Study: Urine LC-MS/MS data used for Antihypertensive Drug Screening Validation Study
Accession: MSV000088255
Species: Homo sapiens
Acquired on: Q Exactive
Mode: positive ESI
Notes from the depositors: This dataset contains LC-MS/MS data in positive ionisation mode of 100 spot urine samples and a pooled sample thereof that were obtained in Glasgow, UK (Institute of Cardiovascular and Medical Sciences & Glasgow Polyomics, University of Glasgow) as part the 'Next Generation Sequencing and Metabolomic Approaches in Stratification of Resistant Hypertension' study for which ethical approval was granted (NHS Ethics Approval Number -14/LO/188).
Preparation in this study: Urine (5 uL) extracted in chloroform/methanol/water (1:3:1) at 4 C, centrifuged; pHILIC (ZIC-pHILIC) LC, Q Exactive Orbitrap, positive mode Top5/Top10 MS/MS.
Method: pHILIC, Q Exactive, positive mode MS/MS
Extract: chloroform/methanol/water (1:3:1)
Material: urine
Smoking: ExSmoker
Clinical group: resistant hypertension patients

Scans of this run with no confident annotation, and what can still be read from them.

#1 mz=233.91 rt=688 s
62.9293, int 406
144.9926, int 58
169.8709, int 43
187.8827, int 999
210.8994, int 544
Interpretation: Reads as inorganic or metal-containing ion.

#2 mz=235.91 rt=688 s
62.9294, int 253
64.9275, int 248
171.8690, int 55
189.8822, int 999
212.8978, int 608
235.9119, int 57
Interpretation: Reads as inorganic or metal-containing ion.

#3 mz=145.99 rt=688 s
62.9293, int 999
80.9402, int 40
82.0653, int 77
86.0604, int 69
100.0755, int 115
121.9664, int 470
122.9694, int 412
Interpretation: Reads as inorganic or metal-containing ion.

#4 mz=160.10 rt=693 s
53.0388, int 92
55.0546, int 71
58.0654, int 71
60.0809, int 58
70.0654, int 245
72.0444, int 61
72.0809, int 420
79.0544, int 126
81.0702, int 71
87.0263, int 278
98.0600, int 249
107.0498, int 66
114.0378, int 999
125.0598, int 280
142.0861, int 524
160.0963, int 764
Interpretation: No annotation.

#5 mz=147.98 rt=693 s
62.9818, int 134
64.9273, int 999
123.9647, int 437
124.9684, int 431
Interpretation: Reads as inorganic or metal-containing ion.

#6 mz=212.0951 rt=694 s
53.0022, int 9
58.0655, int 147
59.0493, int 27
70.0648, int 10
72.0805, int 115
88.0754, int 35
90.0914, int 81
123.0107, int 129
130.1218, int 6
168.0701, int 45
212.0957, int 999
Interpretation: Low-mass fragments fit 90.0914 C4H12NO+, 88.0754 C4H10NO+, 72.0805 C4H10N+, 70.0648 C4H8N+, 59.0493 C3H7O+, 58.0655 C3H8N+.

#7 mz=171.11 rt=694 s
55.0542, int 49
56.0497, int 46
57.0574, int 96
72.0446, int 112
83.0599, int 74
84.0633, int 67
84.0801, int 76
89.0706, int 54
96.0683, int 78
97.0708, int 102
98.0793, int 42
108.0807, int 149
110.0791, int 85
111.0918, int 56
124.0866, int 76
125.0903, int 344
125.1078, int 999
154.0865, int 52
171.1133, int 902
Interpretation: Low-mass fragments fit 124.0866 C6H10N3+, 89.0706 C3H9N2O+.

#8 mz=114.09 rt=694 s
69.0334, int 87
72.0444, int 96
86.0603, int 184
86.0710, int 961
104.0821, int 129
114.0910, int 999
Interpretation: Low-mass fragments fit 86.0710 C3H8N3+, 86.0603 C4H8NO+, 72.0444 C3H6NO+, 69.0334 C4H5O+.

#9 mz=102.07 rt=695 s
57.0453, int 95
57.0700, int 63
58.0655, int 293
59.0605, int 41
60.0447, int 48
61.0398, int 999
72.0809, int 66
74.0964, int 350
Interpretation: No annotation.

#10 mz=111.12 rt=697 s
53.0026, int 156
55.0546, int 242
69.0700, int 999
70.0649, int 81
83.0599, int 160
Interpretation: No annotation.

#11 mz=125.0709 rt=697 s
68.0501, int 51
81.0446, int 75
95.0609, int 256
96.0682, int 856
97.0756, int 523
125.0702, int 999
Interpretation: Low-mass fragments fit 97.0756 C5H9N2+, 95.0609 C5H7N2+, 81.0446 C4H5N2+.

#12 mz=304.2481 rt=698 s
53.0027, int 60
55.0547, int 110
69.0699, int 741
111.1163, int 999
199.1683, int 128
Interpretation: Low-mass fragments fit 69.0699 C5H9+, 55.0547 C4H7+.

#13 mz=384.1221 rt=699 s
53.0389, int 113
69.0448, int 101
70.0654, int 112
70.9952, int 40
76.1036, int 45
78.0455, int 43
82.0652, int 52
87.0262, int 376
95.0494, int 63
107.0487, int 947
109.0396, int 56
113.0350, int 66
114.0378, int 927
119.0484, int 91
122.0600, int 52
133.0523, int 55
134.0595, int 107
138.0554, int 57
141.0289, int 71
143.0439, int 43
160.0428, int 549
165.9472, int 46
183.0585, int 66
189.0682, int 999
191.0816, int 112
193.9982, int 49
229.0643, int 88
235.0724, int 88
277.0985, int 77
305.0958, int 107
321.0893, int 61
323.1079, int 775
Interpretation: Low-mass fragments fit 138.0554 C7H8NO2+, 122.0600 C7H8NO+, 113.0350 C4H5N2O2+, 109.0396 C5H5N2O+, 107.0487 C7H7O+, 95.0494 C6H7O+, 82.0652 C5H8N+, 70.0654 C4H8N+, 69.0448 C3H5N2+, 53.0389 C4H5+.

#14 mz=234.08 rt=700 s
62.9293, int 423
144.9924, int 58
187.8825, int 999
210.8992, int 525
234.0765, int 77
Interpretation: Reads as inorganic or metal-containing ion.

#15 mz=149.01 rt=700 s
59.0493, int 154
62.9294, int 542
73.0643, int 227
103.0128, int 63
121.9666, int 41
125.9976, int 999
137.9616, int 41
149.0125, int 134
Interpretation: Unknown.

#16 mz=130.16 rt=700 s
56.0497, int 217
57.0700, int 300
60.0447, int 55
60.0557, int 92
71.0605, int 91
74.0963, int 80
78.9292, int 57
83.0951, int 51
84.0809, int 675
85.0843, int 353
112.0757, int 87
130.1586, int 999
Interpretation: Low-mass fragments fit 74.0963 C4H12N+, 57.0700 C4H9+.
